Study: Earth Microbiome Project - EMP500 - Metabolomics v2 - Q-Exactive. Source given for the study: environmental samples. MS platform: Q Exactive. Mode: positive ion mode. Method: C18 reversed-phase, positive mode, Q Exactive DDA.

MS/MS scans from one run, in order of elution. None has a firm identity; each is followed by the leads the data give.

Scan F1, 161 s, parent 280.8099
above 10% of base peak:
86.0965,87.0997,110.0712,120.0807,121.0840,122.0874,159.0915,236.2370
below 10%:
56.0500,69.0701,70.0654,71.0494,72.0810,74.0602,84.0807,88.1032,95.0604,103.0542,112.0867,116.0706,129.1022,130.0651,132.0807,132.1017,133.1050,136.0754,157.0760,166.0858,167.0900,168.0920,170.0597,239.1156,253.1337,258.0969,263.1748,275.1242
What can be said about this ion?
Small ions: 74.0602 C3H8NO+, 70.0654 C4H8N+, 69.0701 C5H9+.

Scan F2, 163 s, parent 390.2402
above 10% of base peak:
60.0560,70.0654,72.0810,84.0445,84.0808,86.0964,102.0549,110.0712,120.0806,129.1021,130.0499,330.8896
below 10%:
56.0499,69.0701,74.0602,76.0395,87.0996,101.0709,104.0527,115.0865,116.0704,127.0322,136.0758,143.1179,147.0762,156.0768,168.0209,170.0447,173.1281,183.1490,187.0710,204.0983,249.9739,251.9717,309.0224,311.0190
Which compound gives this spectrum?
Small ions: 173.1281 C8H17N2O2+, 170.0447 C7H8NO4+, 156.0768 C6H10N3O2+, 147.0762 C5H11N2O3+, 136.0758 C8H10NO+, 130.0499 C5H8NO3+, 129.1021 C6H13N2O+, 120.0806 C8H10N+, 116.0704 C5H10NO2+, 115.0865 C5H11N2O+, 110.0712 C5H8N3+, 102.0549 C4H8NO2+, 101.0709 C4H9N2O+, 86.0964 C5H12N+, 84.0808 C5H10N+, 84.0445 C4H6NO+, 74.0602 C3H8NO+, 72.0810 C4H10N+, 70.0654 C4H8N+, 69.0701 C5H9+, 56.0499 C3H6N+.

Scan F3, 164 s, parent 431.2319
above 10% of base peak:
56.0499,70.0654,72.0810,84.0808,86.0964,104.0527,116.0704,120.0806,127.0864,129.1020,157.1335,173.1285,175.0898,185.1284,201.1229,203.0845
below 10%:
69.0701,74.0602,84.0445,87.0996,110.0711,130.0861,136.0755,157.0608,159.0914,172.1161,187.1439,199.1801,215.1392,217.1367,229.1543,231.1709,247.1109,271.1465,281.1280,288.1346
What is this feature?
Best ion formula, uncertain: C19H35N4O5S+. (p = 0.80).
Fragment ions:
56.0499 C3H6N+
70.0654 C4H8N+
72.0810 C4H10N+
74.0602 C3H8NO+
84.0445 C4H6NO+
84.0808 C5H10N+
86.0964 C5H12N+
104.0527 C4H10NS+
110.0711 C5H8N3+
116.0704 C5H10NO2+
120.0806 C8H10N+
127.0864 C6H11N2O+
129.1020 C6H13N2O+
130.0861 C6H12NO2+
136.0755 C8H10NO+
157.0608 C6H9N2O3+
157.1335 C8H17N2O+
159.0914 C10H11N2+
172.1161 C9H18NS+
173.1285 C8H17N2O2+
175.0898 C7H15N2OS+
185.1284 C9H17N2O2+
187.1439 C9H19N2O2+
199.1801 C11H23N2O+
201.1229 C9H17N2O3+
215.1392 C10H19N2O3+
217.1367 C10H21N2OS+
229.1543 C11H21N2O3+
231.1709 C11H23N2O3+
247.1109 C10H19N2O3S+
271.1465 C13H23N2O2S+
281.1280 C9H21N4O4S+

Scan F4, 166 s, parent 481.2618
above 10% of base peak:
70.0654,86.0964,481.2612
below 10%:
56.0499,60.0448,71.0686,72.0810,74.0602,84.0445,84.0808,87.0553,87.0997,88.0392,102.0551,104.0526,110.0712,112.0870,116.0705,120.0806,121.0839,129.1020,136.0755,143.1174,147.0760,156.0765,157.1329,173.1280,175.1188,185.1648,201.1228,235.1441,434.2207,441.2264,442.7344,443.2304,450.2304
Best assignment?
Small ions: 173.1280 C8H17N2O2+, 156.0765 C6H10N3O2+, 143.1174 C7H15N2O+, 136.0755 C8H10NO+, 129.1020 C6H13N2O+, 120.0806 C8H10N+, 116.0705 C5H10NO2+, 110.0712 C5H8N3+, 102.0551 C4H8NO2+, 86.0964 C5H12N+, 84.0808 C5H10N+, 84.0445 C4H6NO+, 74.0602 C3H8NO+, 72.0810 C4H10N+, 70.0654 C4H8N+, 60.0448 C2H6NO+, 56.0499 C3H6N+.

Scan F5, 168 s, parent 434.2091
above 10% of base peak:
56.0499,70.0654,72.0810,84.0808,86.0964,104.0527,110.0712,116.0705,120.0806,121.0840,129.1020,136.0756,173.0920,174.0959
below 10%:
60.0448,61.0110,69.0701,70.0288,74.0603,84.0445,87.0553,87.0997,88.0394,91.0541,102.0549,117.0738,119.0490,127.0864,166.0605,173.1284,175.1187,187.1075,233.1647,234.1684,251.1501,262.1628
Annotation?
Small ions: 173.1284 C8H17N2O2+, 173.0920 C7H13N2O3+, 166.0605 C7H8N3O2+, 136.0756 C8H10NO+, 129.1020 C6H13N2O+, 120.0806 C8H10N+, 116.0705 C5H10NO2+, 110.0712 C5H8N3+, 102.0549 C4H8NO2+, 91.0541 C7H7+, 88.0394 C3H6NO2+, 87.0553 C3H7N2O+, 86.0964 C5H12N+, 84.0808 C5H10N+, 84.0445 C4H6NO+, 72.0810 C4H10N+, 70.0654 C4H8N+, 69.0701 C5H9+, 60.0448 C2H6NO+, 56.0499 C3H6N+.

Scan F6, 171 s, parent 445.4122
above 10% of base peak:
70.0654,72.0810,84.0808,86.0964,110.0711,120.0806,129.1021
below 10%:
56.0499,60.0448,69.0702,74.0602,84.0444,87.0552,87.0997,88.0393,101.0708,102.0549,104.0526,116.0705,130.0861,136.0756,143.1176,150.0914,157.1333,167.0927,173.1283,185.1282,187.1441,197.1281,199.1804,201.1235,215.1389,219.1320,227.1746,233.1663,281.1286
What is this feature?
Small ions: 136.0756 C8H10NO+, 129.1021 C6H13N2O+, 120.0806 C8H10N+, 116.0705 C5H10NO2+, 110.0711 C5H8N3+, 86.0964 C5H12N+, 84.0808 C5H10N+, 84.0444 C4H6NO+, 72.0810 C4H10N+, 70.0654 C4H8N+, 69.0702 C5H9+, 56.0499 C3H6N+.

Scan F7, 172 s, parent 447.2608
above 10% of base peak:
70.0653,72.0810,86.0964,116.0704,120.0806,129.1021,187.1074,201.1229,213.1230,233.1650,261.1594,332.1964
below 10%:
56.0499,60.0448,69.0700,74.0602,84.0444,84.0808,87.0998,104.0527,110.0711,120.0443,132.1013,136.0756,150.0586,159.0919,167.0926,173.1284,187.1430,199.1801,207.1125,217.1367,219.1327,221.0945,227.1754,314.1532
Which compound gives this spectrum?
C23H35N4O5+; most likely C23H34N4O5 as [M+H]+. No structure assigned. Class: Polypeptides. (p = 0.90).
Fragment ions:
56.0499 C3H6N+
70.0653 C4H8N+
72.0810 C4H10N+
74.0602 C3H8NO+
84.0808 C5H10N+
86.0964 C5H12N+
110.0711 C5H8N3+
116.0704 C5H10NO2+
120.0443 C7H6NO+
120.0806 C8H10N+
129.1021 C6H13N2O+
136.0756 C8H10NO+
173.1284 C8H17N2O2+
187.1074 C8H15N2O3+
187.1430 C9H19N2O2+
199.1801 C11H23N2O+
201.1229 C9H17N2O3+
213.1230 C10H17N2O3+
227.1754 C12H23N2O2+
233.1650 C14H21N2O+
261.1594 C15H21N2O2+
332.1964 C18H26N3O3+
Candidates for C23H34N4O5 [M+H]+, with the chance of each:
CCC(C)C(NC(=O)C(N)Cc1ccccc1)C(=O)N1CCCC1C(=O)NC(C)C(=O)O (in silico) (7%)
CC(C)CC(NC(=O)C(N)Cc1ccccc1)C(=O)N1CCCC1C(=O)NC(C)C(=O)O (in silico) (4%)
not listed (89%)

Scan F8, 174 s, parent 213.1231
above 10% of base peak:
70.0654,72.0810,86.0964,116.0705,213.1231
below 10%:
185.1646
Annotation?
C10H17N2O3+; most likely C10H16N2O3 as [M+H]+. No structure assigned. Class: Carboxylic acids and derivatives. (p = 0.76).
Fragment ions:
70.0654 C4H8N+
72.0810 C4H10N+
86.0964 C5H12N+
116.0705 C5H10NO2+ (loss of C5H7NO)
213.1231 C10H17N2O3+ (precursor)
Candidates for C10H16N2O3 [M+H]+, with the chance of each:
Pro-Pro, O=C(O)C1CCCN1C(=O)C1CCCN1 (38%)
not listed (62%)

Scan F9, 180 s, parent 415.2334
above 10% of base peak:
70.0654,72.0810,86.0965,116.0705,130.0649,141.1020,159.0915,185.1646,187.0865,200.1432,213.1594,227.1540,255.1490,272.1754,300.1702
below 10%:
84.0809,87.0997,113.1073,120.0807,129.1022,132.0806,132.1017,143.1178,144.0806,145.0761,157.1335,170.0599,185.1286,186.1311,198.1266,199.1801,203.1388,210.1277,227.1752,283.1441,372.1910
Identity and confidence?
Tentatively CC(C)CC(N)C(=O)NC(Cc1c[nH]c2ccccc12)C(=O)N1CCCC1C(=O)O or a related isomer (C22H30N4O4, [M+H]+). Class: Carboxylic acids and derivatives. (p = 0.52).
Fragment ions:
70.0654 C4H8N+
72.0810 C4H10N+
84.0809 C5H10N+
86.0965 C5H12N+
116.0705 C5H10NO2+
120.0807 C8H10N+
129.1022 C6H13N2O+
130.0649 C9H8N+
132.0806 C9H10N+
132.1017 C6H14NO2+
141.1020 C7H13N2O+
143.1178 C7H15N2O+
144.0806 C10H10N+
157.1335 C8H17N2O+
159.0915 C10H11N2+
170.0599 C11H8NO+
185.1286 C9H17N2O2+
185.1646 C10H21N2O+
187.0865 C11H11N2O+
199.1801 C11H23N2O+
200.1432 C14H18N+
203.1388 C9H19N2O3+
213.1594 C11H21N2O2+
227.1540 C15H19N2+
255.1490 C16H19N2O+
272.1754 C16H22N3O+
300.1702 C17H22N3O2+
372.1910 C20H26N3O4+ (loss of C2H5N)
Candidates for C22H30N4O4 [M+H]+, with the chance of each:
CC(C)CC(N)C(=O)NC(Cc1c[nH]c2ccccc12)C(=O)N1CCCC1C(=O)O (35%)
CCC(C)C(N)C(=O)NC(Cc1c[nH]c2ccccc12)C(=O)N1CCCC1C(=O)O (6%)
CCC(C)C(NC(=O)C(N)Cc1c[nH]c2ccccc12)C(=O)N1CCCC1C(=O)O (3%)
not listed (56%)

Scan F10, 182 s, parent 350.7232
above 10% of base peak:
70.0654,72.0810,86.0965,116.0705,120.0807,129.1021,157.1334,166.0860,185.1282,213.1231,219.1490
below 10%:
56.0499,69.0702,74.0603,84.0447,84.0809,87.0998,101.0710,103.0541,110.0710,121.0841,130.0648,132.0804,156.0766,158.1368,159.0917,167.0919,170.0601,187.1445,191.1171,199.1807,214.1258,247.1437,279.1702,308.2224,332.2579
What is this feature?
Small ions: 129.1021 C6H13N2O+, 120.0807 C8H10N+, 116.0705 C5H10NO2+, 86.0965 C5H12N+, 84.0809 C5H10N+, 72.0810 C4H10N+, 70.0654 C4H8N+.

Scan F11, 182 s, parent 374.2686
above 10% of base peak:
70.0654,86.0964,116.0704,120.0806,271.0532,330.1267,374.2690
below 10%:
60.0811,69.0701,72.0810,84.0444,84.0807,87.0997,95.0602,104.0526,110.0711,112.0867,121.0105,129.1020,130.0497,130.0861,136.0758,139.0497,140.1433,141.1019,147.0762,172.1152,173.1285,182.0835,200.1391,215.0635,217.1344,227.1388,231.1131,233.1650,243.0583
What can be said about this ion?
Small ions: 147.0762 C5H11N2O3+, 139.0497 C6H7N2O2+, 130.0861 C6H12NO2+, 129.1020 C6H13N2O+, 120.0806 C8H10N+, 116.0704 C5H10NO2+, 86.0964 C5H12N+, 84.0807 C5H10N+, 84.0444 C4H6NO+, 72.0810 C4H10N+, 70.0654 C4H8N+.

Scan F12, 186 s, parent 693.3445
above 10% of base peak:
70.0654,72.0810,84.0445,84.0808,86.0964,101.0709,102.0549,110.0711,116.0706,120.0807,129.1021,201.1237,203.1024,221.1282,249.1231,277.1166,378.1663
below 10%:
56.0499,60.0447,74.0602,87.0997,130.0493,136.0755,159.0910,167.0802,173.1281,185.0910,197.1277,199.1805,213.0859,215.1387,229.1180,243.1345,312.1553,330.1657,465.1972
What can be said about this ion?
Small ions: 173.1281 C8H17N2O2+, 136.0755 C8H10NO+, 129.1021 C6H13N2O+, 120.0807 C8H10N+, 116.0706 C5H10NO2+, 110.0711 C5H8N3+, 102.0549 C4H8NO2+, 101.0709 C4H9N2O+, 86.0964 C5H12N+, 84.0808 C5H10N+, 84.0445 C4H6NO+, 74.0602 C3H8NO+, 72.0810 C4H10N+, 70.0654 C4H8N+, 60.0447 C2H6NO+, 56.0499 C3H6N+.

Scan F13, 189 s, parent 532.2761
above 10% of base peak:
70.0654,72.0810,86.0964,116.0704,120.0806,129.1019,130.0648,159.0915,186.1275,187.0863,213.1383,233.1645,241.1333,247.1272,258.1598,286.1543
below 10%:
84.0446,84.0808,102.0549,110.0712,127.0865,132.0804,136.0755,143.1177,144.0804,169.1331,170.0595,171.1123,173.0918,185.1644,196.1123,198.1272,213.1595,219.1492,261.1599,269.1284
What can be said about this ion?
Best ion formula, uncertain: C26H38N5O7+. (p = 0.80).
Fragment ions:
70.0654 C4H8N+
72.0810 C4H10N+
84.0446 C4H6NO+
84.0808 C5H10N+
86.0964 C5H12N+
102.0549 C4H8NO2+
110.0712 C5H8N3+
116.0704 C5H10NO2+
120.0806 C8H10N+
127.0865 C6H11N2O+
129.1019 C6H13N2O+
130.0648 C9H8N+
132.0804 C9H10N+
136.0755 C8H10NO+
143.1177 C7H15N2O+
159.0915 C10H11N2+
169.1331 C9H17N2O+
170.0595 C11H8NO+
173.0918 C7H13N2O3+
185.1644 C10H21N2O+
186.1275 C13H16N+
187.0863 C11H11N2O+
196.1123 C14H14N+
198.1272 C14H16N+
213.1383 C14H17N2+
213.1595 C11H21N2O2+
233.1645 C14H21N2O+
241.1333 C15H17N2O+
258.1598 C15H20N3O+
261.1599 C15H21N2O2+
269.1284 C16H17N2O2+
286.1543 C16H20N3O2+

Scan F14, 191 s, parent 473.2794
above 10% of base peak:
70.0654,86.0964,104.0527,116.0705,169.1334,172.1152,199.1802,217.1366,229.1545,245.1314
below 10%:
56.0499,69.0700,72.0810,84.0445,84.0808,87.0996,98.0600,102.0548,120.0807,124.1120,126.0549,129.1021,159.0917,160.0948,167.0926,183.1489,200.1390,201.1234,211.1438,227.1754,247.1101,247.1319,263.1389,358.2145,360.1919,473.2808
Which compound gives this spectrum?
Candidate ion formulas, none certain: C22H41N4O5S+ (score 0.11, explains 100%). Small ions: 169.1334 C9H17N2O+, 120.0807 C8H10N+, 116.0705 C5H10NO2+, 86.0964 C5H12N+, 72.0810 C4H10N+, 70.0654 C4H8N+.

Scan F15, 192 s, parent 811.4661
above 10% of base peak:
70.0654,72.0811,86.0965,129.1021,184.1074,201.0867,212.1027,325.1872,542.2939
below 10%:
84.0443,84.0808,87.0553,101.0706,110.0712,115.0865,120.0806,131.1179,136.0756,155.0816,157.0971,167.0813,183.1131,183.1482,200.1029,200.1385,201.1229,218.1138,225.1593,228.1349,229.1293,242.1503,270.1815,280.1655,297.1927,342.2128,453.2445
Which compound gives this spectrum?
C36H71N6O10S2+; most likely C18H35N3O5S as [2M+H]+. No structure assigned. Another ion of the same compound would help confirm this. (p = 0.75).
Fragment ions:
70.0654 C4H8N+
72.0811 C4H10N+
84.0443 C4H6NO+
84.0808 C5H10N+
86.0965 C5H12N+
87.0553 C3H7N2O+
101.0706 C4H9N2O+
110.0712 C5H8N3+
115.0865 C5H11N2O+
120.0806 C8H10N+
129.1021 C6H13N2O+
155.0816 C7H11N2O2+
157.0971 C7H13N2O2+
167.0813 C8H11N2O2+
183.1131 C9H15N2O2+
184.1074 C8H14N3O2+
200.1029 C8H14N3O3+
200.1385 C9H18N3O2+
201.0867 C8H13N2O4+
212.1027 C9H14N3O3+
218.1138 C8H16N3O4+
228.1349 C10H18N3O3+
229.1293 C9H17N4O3+
242.1503 C11H20N3O3+
270.1815 C13H24N3O3+
280.1655 C14H22N3O3+
297.1927 C14H25N4O3+

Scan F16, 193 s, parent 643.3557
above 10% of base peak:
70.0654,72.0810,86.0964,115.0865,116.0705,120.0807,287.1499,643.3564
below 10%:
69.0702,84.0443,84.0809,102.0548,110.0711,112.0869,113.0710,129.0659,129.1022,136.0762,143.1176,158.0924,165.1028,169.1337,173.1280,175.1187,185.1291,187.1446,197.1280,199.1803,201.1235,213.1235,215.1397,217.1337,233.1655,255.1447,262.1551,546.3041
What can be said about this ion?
Small ions: 129.1022 C6H13N2O+, 120.0807 C8H10N+, 116.0705 C5H10NO2+, 115.0865 C5H11N2O+, 112.0869 C5H10N3+, 86.0964 C5H12N+, 72.0810 C4H10N+, 70.0654 C4H8N+.
